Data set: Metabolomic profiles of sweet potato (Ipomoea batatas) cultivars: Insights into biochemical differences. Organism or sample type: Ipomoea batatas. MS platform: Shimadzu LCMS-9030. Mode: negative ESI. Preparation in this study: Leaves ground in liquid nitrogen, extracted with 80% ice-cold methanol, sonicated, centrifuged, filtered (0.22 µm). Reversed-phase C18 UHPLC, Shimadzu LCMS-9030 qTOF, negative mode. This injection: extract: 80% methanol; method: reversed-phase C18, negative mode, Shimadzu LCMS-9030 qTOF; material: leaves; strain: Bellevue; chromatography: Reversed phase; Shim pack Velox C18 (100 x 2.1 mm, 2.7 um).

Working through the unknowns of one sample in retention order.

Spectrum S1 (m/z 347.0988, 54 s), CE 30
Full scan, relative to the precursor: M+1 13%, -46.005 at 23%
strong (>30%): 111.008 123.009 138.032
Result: The ion is C14H19O10-.
Assigned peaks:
- 111.008 C5H3O3-
- 138.032 C7H6O3-•

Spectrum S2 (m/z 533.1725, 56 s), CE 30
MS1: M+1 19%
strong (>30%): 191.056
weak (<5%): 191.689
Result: Tentative composition C19H33O17-. This scan alone may not settle the call.
Assigned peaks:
- 191.056 C7H11O6-

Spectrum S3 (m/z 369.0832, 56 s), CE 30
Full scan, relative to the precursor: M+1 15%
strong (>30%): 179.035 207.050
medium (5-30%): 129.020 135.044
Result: C16H17O10-; most likely C16H18O10 as [M-H]-. No structure assigned.
Candidates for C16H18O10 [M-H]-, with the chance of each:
- O=C(C=Cc1ccc(O)c(O)c1)OC1CC(O)(C(=O)O)C(O)C(O)C1O (21%)
- O=C(C=Cc1ccc(O)c(O)c1)OC1C(O)C(O)CC(O)(C(=O)O)C1O (in silico) (9%)
- something else (70%)
Assigned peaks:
- 129.020 C5H5O4-
- 135.044 C8H7O2-
- 179.035 C9H7O4-
- 207.050 C7H11O7-

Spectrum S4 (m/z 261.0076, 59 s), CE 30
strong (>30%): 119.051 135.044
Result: Tentative composition C9H9O7S-. This scan alone may not settle the call.
Candidates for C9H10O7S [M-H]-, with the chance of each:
- Dihydro caffeic acid 3-O-sulfate, O=C(O)CCc1ccc(O)c(OS(=O)(=O)O)c1 (9%)
- Tichocarpol A, O=C(O)C(Cc1ccc(O)cc1)OS(=O)(=O)O (3%)
- something else (88%)
Assigned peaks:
- 119.051 C8H7O-
- 135.044 C8H7O2-

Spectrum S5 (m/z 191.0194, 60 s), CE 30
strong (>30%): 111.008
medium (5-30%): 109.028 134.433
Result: C6H7O7-; most likely C6H8O7 as [M-H]-. No structure assigned. This scan alone may not settle the call. The spectrum may be mixed.
Candidates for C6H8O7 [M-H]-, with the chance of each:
- Citric acid, O=C(O)CC(O)(CC(=O)O)C(=O)O (43%)
- Glucaro-1,4-lactone, O=C1OC(C(O)C(=O)O)C(O)C1O (6%)
- something else (51%)
Assigned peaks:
- 111.008 C5H3O3- (loss of CH4O4)

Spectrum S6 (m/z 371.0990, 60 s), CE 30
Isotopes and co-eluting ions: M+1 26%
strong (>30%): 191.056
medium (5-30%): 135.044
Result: C16H19O10-; most likely C16H20O10 as [M-H]-. No structure assigned.
Candidates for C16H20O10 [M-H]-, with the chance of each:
- O=C(CC(O)c1ccc(O)c(O)c1)OC1CC(O)(C(=O)O)CC(O)C1O (25%)
- O=C(O)C(Cc1ccc(O)c(O)c1)OC1CC(O)(C(=O)O)CC(O)C1O (3%)
- something else (72%)
Assigned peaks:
- 135.044 C8H7O2-
- 191.056 C7H11O6-

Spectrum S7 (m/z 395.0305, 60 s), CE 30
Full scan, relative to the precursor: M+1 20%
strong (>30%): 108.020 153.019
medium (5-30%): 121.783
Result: C13H15O12S-; most likely C13H16O12S as [M-H]-. No structure assigned. This scan alone may not settle the call.
Assigned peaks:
- 153.019 C7H5O4-

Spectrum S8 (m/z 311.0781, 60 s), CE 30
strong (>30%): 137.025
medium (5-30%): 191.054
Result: Tentative composition C14H15O8-.
Assigned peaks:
- 137.025 C7H5O3-

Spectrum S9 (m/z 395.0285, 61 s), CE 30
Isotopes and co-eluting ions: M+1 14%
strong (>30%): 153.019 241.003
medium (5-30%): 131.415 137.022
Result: The ion is C13H15O12S-. This scan alone may not settle the call.
Assigned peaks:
- 153.019 C7H5O4-

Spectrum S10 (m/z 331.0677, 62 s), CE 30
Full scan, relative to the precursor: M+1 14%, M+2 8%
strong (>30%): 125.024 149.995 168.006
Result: C13H15O10-; most likely C13H16O10 as [M-H]-. No structure assigned.
Assigned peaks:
- 125.024 C6H5O3-
- 168.006 C7H4O5-•

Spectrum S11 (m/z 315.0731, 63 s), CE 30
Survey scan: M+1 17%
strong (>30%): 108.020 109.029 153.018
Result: Tentatively 2,3-dihydroxybenzoic acid 3-O-glucoside, O=C(O)c1cccc(OC2OC(CO)C(O)C(O)C2O)c1O or a related isomer (C13H16O9, [M-H]-). This scan alone may not settle the call.
Candidates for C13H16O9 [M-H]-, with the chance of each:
- 2,3-dihydroxybenzoic acid 3-O-glucoside, O=C(O)c1cccc(OC2OC(CO)C(O)C(O)C2O)c1O (17%)
- Protocatechuic acid 3-glucoside, O=C(O)c1ccc(O)c(OC2OC(CO)C(O)C(O)C2O)c1 (8%)
- Protocatechuic acid 4-O-beta-glucoside, O=C(O)c1ccc(OC2OC(CO)C(O)C(O)C2O)c(O)c1 (5%)
- something else (70%)
Assigned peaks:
- 109.029 C6H5O2-

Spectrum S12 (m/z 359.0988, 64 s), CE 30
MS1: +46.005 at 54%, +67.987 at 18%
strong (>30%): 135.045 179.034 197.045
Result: Tentatively O=C(O)C(O)Cc1ccc(OC2OC(CO)C(O)C(O)C2O)c(O)c1 or a related isomer (C15H20O10, [M-H]-).
Assigned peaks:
- 135.045 C8H7O2-
- 179.034 C9H7O4-
- 197.045 C9H9O5-

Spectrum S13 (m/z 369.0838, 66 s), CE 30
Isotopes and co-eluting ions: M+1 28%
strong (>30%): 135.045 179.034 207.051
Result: C16H17O10-; most likely C16H18O10 as [M-H]-. No structure assigned.
Candidates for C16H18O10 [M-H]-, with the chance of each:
- O=C(C=Cc1ccc(O)c(O)c1)OC1CC(O)(C(=O)O)C(O)C(O)C1O (21%)
- O=C(C=Cc1ccc(O)c(O)c1)OC1C(O)C(O)CC(O)(C(=O)O)C1O (in silico) (9%)
- something else (70%)
Assigned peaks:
- 135.045 C8H7O2-
- 179.034 C9H7O4-
- 207.051 C7H11O7-

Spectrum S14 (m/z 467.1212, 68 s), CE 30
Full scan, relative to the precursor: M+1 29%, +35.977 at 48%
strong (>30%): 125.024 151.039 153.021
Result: Tentative composition C21H23O12-.
Assigned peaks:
- 125.024 C6H5O3-
- 151.039 C8H7O3-

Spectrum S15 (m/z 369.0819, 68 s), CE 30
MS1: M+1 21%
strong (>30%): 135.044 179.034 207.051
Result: C16H17O10-; most likely C16H18O10 as [M-H]-. No structure assigned.
Candidates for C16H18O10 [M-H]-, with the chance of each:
- O=C(C=Cc1ccc(O)c(O)c1)OC1CC(O)(C(=O)O)C(O)C(O)C1O (21%)
- O=C(C=Cc1ccc(O)c(O)c1)OC1C(O)C(O)CC(O)(C(=O)O)C1O (in silico) (9%)
- something else (70%)
Assigned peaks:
- 135.044 C8H7O2-
- 179.034 C9H7O4-
- 207.051 C7H11O7-

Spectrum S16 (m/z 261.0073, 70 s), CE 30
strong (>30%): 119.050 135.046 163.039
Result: Tentative composition C9H9O7S-. This scan alone may not settle the call.

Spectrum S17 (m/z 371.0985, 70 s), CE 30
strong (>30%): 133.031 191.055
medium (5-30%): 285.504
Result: C16H19O10-; most likely C16H20O10 as [M-H]-. No structure assigned. This scan alone may not settle the call.
Candidates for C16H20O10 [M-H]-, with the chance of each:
- O=C(CC(O)c1ccc(O)c(O)c1)OC1CC(O)(C(=O)O)CC(O)C1O (12%)
- O=C(CC(O)c1ccc(O)c(O)c1)OC1C(O)CC(O)(C(=O)O)CC1O (5%)
- O=C(O)C(Cc1ccc(O)c(O)c1)OC1CC(O)(C(=O)O)CC(O)C1O (4%)
- something else (79%)
Assigned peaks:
- 191.055 C7H11O6-

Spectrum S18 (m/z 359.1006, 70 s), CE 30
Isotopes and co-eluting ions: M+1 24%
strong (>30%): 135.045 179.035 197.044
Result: Tentatively O=C(O)C(O)Cc1ccc(OC2OC(CO)C(O)C(O)C2O)c(O)c1 or a related isomer (C15H20O10, [M-H]-).
Assigned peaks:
- 135.045 C8H7O2-
- 179.035 C9H7O4-

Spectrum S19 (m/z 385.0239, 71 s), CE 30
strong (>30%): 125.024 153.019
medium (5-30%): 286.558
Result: Tentative composition C15H13O10S-. This scan alone may not settle the call.
Assigned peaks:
- 125.024 C6H5O3-
- 153.019 C7H5O4-

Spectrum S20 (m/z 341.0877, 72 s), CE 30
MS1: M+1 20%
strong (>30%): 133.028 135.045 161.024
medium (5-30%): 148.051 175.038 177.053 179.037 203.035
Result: Tentatively O=C(C=Cc1ccc(O)c(O)c1)OC1C(O)OC(CO)C(O)C1O or a related isomer (C15H18O9, [M-H]-). Class: Cinnamic acids and derivatives.
Candidates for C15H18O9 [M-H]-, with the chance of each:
- O=C(C=Cc1ccc(O)c(O)c1)OC1C(O)OC(CO)C(O)C1O (18%)
- something else (82%)
Assigned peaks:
- 135.045 C8H7O2-
- 161.024 C9H5O3-
- 203.035 C11H7O4-

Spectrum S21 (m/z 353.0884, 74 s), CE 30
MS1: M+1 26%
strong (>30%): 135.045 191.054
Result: The ion is C16H17O9-. This scan alone may not settle the call.

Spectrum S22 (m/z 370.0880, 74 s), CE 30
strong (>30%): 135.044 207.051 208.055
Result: Tentative composition C16H17O10-. What was isolated is the M+1 isotope of that ion.

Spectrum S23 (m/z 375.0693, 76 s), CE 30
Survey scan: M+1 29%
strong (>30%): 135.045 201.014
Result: Tentatively Chlorogenic Acid, O=C(C=Cc1ccc(O)c(O)c1)OC1CC(O)(C(=O)O)CC(O)C1O or a related isomer (C16H18O9, [M+Na-2H]-). Another ion of the same compound would help confirm this.
Assigned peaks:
- 135.045 C8H7O2-

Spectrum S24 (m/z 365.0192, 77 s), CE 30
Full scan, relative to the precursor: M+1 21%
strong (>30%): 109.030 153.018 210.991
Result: The ion is C12H13O11S-. This scan alone may not settle the call.
Assigned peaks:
- 109.030 C6H5O2-
- 210.991 C5H7O7S-

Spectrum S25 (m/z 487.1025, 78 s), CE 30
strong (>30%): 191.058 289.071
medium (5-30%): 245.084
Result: Tentatively Catechin 7-O-glucopyranoside, OCC1OC(Oc2cc(O)c3c(c2)OC(c2ccc(O)c(O)c2)C(O)C3)C(O)C(O)C1O or a related isomer (C21H24O11, [M+Cl]-). Class: Flavonoids. Another ion of the same compound would help confirm this.
Assigned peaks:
- 289.071 C15H13O6-

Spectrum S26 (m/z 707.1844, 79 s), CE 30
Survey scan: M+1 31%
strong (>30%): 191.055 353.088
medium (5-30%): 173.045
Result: The ion is C32H35O18-.
Assigned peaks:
- 173.045 C7H9O5-
- 191.055 C7H11O6-
- 353.088 C16H17O9-

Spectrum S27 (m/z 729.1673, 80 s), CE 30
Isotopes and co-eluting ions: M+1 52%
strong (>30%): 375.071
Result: Tentative composition C32H34NaO18-. Another ion of the same compound would help confirm this.

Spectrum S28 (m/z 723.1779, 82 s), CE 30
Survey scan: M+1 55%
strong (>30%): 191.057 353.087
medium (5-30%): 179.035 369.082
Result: Tentative composition C32H35O19-. Class: Organooxygen compounds.
Assigned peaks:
- 179.035 C9H7O4-
- 353.087 C16H17O9-
- 369.082 C16H17O10-

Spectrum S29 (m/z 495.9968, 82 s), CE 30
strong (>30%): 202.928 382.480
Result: Reads as inorganic or metal-containing ion. This scan alone may not settle the call.

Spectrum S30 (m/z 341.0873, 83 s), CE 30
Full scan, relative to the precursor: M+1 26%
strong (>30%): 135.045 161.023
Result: C15H17O9-; most likely C15H18O9 as [M-H]-. No structure assigned.

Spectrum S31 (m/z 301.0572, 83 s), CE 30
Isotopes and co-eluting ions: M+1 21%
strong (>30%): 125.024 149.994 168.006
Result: C12H13O9-; most likely C12H14O9 as [M-H]-. No structure assigned.
Assigned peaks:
- 125.024 C6H5O3-
- 168.006 C7H4O5-•

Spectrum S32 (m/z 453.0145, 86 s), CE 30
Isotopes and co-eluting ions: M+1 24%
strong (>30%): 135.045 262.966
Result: Reads as inorganic or metal-containing ion. This scan alone may not settle the call.

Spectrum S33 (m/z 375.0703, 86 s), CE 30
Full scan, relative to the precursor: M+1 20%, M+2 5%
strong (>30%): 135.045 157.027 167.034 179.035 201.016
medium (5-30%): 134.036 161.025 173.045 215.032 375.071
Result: [M+Na-2H]- of C16H18O9, probably Chlorogenic Acid, O=C(C=Cc1ccc(O)c(O)c1)OC1CC(O)(C(=O)O)CC(O)C1O. Another ion of the same compound would help confirm this.
Assigned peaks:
- 134.036 C8H6O2-•
- 135.045 C8H7O2- (*C=Cc1ccc(O)c(O)c1)
- 157.027 C8H6NaO2-
- 161.025 C9H5O3- (*C(=O)C=Cc1ccc(O)c(O)c1)
- 167.034 C8H7O4-
- 173.045 C7H9O5- (*C1CC(O)(C(=O)O)CC(O)C1O)
- 179.035 C9H7O4- caffeate
- 201.016 C9H6NaO4-
- 215.032 C10H8NaO4-
- 375.071 C16H16NaO9- precursor

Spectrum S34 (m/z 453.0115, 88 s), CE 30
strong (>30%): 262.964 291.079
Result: Reads as inorganic or metal-containing ion. This scan alone may not settle the call.
